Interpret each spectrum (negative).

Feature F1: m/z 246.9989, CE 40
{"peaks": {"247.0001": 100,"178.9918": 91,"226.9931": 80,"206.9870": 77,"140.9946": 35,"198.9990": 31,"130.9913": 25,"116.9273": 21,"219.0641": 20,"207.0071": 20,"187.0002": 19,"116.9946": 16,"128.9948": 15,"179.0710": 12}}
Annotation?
Ion C8H2F7O-, likely [M-H]- of C8H3F7O; structure open. The spectrum may be mixed. RT = 5.8 min

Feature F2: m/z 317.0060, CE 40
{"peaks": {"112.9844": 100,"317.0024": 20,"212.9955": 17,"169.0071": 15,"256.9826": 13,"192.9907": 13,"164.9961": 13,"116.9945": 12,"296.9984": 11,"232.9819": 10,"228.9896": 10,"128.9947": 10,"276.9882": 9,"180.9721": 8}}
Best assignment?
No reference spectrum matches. Formula: undetermined. The spectrum may be mixed. RT = 5.8 min

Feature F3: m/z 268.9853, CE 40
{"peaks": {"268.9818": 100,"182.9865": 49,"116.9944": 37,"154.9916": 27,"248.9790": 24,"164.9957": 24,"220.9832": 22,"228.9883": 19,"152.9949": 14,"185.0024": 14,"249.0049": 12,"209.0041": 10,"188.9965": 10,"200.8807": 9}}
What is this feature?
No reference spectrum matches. Formula: undetermined. Neutral losses: HF to 248.9790. The spectrum may be mixed. RT = 5.8 min

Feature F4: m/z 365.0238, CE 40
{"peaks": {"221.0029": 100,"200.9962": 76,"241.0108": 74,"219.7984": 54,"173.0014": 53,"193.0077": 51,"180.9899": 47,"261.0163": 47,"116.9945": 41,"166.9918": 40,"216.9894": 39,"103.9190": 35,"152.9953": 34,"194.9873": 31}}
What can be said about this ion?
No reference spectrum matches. Formula: undetermined. The spectrum may be mixed. RT = 5.8 min

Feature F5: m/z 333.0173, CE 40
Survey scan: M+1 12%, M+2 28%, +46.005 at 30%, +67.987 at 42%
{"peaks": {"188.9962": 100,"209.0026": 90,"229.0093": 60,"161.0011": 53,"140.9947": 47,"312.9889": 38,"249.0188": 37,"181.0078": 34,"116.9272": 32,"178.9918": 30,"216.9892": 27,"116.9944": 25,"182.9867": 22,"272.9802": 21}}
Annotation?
Reads as cobalt adduct ion (CoC7H18N2O7S-). RT = 5.8 min

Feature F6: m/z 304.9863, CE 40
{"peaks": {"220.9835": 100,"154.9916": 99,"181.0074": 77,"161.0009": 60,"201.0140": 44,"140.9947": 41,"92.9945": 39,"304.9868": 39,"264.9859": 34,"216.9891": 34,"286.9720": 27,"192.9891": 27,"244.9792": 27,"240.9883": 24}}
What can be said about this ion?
Best ion formula, uncertain: C7H4F6NaO5-. This ion alone may not settle the call. The spectrum may be mixed. RT = 5.8 min.
Peak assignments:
  154.9916 C5H2F2NaO2- (loss of C2H2F4O3)
  181.0074 C4H3F6O- (loss of C3HNaO4)
  192.9891 C5H2F4NaO2- (loss of C2H2F2O3)
  240.9883 C6H3F5NaO3- (loss of CHFO2)
  304.9868 precursor

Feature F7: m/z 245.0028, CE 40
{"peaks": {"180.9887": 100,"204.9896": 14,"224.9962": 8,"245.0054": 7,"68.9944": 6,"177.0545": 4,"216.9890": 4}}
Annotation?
Best ion formula, uncertain: C8H3F6O2-. This ion alone may not settle the call. Some main peaks are unassigned, so the spectrum may be mixed. The spectrum may be mixed. RT = 5.8 min

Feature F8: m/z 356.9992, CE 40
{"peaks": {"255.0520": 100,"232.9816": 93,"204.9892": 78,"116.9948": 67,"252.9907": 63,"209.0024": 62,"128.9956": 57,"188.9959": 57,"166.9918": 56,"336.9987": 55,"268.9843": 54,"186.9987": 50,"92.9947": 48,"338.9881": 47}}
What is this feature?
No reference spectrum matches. Formula: undetermined. Neutral losses: H2O to 338.9881. The spectrum may be mixed. RT = 5.8 min

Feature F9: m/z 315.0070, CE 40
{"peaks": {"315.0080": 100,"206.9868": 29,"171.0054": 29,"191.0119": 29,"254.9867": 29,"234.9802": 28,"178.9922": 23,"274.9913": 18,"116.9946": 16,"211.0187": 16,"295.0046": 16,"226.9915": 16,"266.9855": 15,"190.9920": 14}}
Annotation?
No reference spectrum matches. Formula: undetermined. Neutral losses: C2H4O2 to 254.9867. The spectrum may be mixed. RT = 5.8 min

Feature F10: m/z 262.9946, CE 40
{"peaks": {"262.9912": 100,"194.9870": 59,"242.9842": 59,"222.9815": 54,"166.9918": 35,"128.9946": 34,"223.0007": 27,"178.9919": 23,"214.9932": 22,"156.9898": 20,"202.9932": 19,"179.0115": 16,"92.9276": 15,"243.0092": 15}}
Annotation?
Best ion formula, uncertain: C8H2F7O2-. A better scan would help confirm this. The spectrum may be mixed. RT = 5.8 min

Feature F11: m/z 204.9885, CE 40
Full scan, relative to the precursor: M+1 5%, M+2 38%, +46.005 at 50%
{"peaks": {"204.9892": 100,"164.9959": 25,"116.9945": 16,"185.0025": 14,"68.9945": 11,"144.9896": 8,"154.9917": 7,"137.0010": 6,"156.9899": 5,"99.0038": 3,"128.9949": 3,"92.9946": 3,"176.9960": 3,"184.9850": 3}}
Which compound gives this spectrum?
Best ion formula, uncertain: C6F7-. This ion alone may not settle the call. RT = 5.9 min

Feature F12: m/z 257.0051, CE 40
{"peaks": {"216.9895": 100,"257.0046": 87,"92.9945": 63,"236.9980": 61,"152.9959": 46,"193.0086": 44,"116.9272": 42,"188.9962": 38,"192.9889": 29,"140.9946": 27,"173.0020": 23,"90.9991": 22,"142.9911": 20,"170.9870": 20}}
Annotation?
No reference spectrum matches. Formula: undetermined. Neutral losses: HF to 236.9980. The spectrum may be mixed. RT = 5.9 min

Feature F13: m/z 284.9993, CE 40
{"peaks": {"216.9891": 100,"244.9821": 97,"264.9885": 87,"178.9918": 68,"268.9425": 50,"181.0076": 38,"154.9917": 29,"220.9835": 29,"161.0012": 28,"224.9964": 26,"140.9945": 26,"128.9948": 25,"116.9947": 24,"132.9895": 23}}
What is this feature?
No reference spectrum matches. Formula: undetermined. The spectrum may be mixed. RT = 5.9 min

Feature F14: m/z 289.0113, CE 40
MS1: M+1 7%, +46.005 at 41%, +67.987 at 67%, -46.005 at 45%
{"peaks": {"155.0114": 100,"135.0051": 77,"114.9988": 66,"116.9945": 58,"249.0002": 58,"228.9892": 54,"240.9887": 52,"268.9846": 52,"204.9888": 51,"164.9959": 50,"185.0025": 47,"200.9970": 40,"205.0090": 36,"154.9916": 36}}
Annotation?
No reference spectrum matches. Formula: undetermined. Neutral losses: C2H4O2 to 228.9892. RT = 5.9 min

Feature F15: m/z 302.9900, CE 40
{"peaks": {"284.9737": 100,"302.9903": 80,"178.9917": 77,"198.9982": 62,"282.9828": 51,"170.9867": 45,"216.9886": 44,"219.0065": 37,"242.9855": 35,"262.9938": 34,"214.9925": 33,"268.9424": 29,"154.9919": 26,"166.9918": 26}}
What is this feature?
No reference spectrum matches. Formula: undetermined. Neutral losses: HF to 282.9828, C3H2O3 to 216.9886. The spectrum may be mixed. RT = 5.9 min

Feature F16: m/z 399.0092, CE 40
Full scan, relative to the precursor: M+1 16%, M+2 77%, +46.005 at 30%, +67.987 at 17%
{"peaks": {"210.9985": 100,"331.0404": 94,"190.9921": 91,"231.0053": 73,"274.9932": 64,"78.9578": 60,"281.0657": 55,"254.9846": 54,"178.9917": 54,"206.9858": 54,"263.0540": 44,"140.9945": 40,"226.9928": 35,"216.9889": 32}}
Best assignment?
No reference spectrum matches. Formula: undetermined. RT = 5.9 min

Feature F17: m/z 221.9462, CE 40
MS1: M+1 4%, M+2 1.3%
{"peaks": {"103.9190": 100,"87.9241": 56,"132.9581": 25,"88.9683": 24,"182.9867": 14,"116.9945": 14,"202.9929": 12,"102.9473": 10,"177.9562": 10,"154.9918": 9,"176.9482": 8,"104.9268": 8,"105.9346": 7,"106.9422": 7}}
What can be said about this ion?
Reads as inorganic or metal-containing ion. RT = 5.9 min

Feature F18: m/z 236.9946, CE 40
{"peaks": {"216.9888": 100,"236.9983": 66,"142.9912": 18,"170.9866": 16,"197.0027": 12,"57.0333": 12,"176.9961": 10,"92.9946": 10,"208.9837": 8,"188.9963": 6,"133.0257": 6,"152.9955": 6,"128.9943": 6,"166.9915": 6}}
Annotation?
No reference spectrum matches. Formula: undetermined. Neutral losses: HF to 216.9888. The spectrum may be mixed. RT = 5.9 min

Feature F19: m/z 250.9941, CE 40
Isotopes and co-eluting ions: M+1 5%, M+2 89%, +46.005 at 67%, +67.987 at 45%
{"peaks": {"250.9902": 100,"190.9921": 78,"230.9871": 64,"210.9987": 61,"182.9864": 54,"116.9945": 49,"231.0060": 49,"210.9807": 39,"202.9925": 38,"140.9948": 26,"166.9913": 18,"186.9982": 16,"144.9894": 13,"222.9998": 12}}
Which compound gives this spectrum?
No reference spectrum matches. Formula: undetermined. Neutral losses: HF to 230.9871, CO to 222.9998. RT = 5.9 min

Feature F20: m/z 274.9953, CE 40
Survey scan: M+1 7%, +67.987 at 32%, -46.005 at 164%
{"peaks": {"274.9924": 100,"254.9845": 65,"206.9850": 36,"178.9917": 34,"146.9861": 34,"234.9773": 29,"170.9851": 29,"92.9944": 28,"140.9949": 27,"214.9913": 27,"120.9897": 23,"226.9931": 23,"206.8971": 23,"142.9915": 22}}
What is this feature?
Best ion formula, uncertain: C9H2F7O2-. RT = 5.9 min.
Peak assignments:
  92.9944 C3F3- (loss of C6H2F4O2)
  120.9897 C4F3O- (loss of C5H2F4O)
  206.9850 C8F5O- (loss of CH2F2O)
  214.9913 C7HF6O- (loss of C2HFO)
  274.9924 precursor

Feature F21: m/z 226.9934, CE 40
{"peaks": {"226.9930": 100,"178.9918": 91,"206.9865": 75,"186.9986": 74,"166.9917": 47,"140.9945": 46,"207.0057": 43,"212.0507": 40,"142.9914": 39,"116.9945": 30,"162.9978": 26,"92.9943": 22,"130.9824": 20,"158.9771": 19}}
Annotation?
Best ion formula, uncertain: C5H2F7O2-. The spectrum may be mixed. RT = 5.9 min.
Peak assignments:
  92.9943 C3F3- (loss of C2H2F4O2)
  116.9945 C5F3- (loss of H2F4O2)
  142.9914 C4F5- (loss of CH2F2O2)
  162.9978 C4HF6- (loss of CHFO2)
  166.9917 C3HF6O- (loss of C2HFO)
  178.9918 C4HF6O- (loss of CHFO)
  206.9865 C5HF6O2- (loss of HF)
  226.9930 precursor

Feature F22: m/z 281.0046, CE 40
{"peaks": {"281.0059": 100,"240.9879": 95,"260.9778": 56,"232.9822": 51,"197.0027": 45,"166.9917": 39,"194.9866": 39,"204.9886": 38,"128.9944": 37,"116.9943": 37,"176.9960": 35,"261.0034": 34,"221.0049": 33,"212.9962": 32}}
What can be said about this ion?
Best ion formula, uncertain: C8H4F7O3-. This ion alone may not settle the call. The spectrum may be mixed. RT = 5.9 min.
Peak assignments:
  116.9943 C5F3- (loss of C3H4F4O3)
  204.9886 C6F7- (loss of C2H4O3)
  212.9962 C7H2F5O2- (loss of CH2F2O)
  221.0049 C6H3F6O2- (loss of C2HFO)
  232.9822 C7F7O- (loss of CH4O2)
  281.0059 precursor

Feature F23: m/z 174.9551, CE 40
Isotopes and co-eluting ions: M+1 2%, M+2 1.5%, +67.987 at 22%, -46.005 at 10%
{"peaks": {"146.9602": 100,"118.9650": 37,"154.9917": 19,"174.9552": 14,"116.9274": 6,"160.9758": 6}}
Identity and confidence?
Reads as calcium adduct ion (CaC3H3O6-). RT = 5.9 min

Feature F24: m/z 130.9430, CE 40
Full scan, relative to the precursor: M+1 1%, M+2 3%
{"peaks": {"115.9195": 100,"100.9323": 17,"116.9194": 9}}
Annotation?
Reads as inorganic or metal-containing ion. RT = 5.9 min

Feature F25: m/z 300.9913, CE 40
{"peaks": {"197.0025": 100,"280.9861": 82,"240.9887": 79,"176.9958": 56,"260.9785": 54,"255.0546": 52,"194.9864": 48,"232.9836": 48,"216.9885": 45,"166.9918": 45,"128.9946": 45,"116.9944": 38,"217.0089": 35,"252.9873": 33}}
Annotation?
Reads as metal adduct ion. The spectrum may be mixed. RT = 5.9 min

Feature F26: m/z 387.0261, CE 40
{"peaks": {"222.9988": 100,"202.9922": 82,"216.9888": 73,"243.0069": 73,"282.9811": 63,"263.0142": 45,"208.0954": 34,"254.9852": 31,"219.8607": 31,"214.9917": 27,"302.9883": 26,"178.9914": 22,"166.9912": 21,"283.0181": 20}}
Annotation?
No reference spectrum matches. Formula candidates: C15H10F3N2O5S-, score 0.14. Neutral losses: C5H8O4 to 254.9852. The spectrum may be mixed. RT = 6.0 min

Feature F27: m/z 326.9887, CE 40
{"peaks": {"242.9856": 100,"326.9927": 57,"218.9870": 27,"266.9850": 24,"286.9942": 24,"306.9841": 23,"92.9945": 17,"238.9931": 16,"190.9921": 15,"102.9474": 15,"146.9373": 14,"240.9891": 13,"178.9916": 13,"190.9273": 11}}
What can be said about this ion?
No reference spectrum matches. Formula: undetermined. The spectrum may be mixed. RT = 6.0 min

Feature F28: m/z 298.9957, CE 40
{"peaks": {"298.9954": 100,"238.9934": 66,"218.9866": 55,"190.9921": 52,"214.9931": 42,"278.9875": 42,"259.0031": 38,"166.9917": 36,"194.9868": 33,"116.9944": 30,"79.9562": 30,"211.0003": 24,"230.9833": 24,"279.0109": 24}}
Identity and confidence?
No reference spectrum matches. Formula candidates: C10H7N2O7S-, score 0.13. Neutral losses: HF to 278.9875. The spectrum may be mixed. RT = 6.0 min

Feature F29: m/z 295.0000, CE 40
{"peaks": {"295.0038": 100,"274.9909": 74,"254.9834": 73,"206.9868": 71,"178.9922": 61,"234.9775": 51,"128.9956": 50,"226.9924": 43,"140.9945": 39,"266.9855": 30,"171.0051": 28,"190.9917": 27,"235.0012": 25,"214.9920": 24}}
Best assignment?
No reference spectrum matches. Formula: undetermined. Neutral losses: C2H4O2 to 234.9775. The spectrum may be mixed. RT = 6.0 min

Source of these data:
Organism: Edwardsiella tarda
Instrument: Agilent 6470A
This injection: treatment: exogenous L-arginine; strain: ATCC 15947; time: 5 h; material: Bacterial cells; medium: M9 minimal medium; chromatography: Normal phase; Agilent ZORBAX Eclipse Plus C18 (100 x 2.1 mm, 3.5 µm)
Dataset: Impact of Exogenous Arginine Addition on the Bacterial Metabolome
